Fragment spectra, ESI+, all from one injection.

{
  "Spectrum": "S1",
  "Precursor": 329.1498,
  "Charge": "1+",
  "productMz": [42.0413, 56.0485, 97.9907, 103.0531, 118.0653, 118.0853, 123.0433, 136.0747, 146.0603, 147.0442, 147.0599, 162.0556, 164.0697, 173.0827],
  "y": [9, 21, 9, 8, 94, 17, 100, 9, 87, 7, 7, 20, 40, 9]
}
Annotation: Ion C18H21N2O4+, likely [M+H]+ of C18H20N2O4; structure open. (p = 0.83). Retention time: 125 s.
Annotated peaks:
- 164.0697 = C9H10NO2+
- 162.0556 = C9H8NO2+
- 147.0442 = C9H7O2+
- 146.0603 = C9H8NO+
- 136.0747 = C8H10NO+
- 123.0433 = C7H7O2+
- 118.0853 = C5H12NO2+
- 118.0653 = C8H8N+
- 103.0531 = C8H7+
- 56.0485 = C3H6N+

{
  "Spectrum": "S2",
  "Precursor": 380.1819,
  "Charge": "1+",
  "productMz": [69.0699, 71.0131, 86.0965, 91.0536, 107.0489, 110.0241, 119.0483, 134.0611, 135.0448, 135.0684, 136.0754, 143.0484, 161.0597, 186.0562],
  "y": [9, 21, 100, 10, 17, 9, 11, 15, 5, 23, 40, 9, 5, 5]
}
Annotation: Tentatively Cathestatin C, NCCCCCNC(=O)C(Cc1ccc(O)cc1)NC(=O)C1OC1C(=O)O (C18H25N3O6, [M+H]+). Class: Carboxylic acids and derivatives. (p = 0.60). Retention time: 134 s.
Chance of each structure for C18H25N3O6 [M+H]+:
- Cathestatin C, NCCCCCNC(=O)C(Cc1ccc(O)cc1)NC(=O)C1OC1C(=O)O: 0.60
- something else: 0.40
Annotated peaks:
- 161.0597 = C10H9O2+
- 143.0484 = C10H7O+
- 136.0754 = C8H10NO+
- 135.0684 = C8H9NO+•
- 135.0448 = C8H7O2+
- 119.0483 = C8H7O+
- 110.0241 = C5H4NO2+
- 107.0489 = C7H7O+
- 91.0536 = C7H7+
- 86.0965 = C5H12N+
- 71.0131 = C3H3O2+
- 69.0699 = C5H9+

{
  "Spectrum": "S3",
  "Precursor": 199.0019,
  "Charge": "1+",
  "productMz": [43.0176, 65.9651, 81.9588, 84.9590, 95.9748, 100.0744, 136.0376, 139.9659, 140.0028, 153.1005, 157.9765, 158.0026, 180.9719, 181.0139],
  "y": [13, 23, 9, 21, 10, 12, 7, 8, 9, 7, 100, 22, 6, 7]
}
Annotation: Reads as inorganic or metal-containing ion. This scan alone may not settle the call. (p = 0.78). Retention time: 152 s.

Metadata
Sample origin: Aspergillus section Flavi
Acquired on: Agilent Quadrupole Time-of-Flight LC/MS
This injection: time: 7 days; material: agar culture plugs; extract: isopropanol:ethyl acetate (1:3) with 1% formic acid; medium: Czapek yeast agar (CYA)
Dataset: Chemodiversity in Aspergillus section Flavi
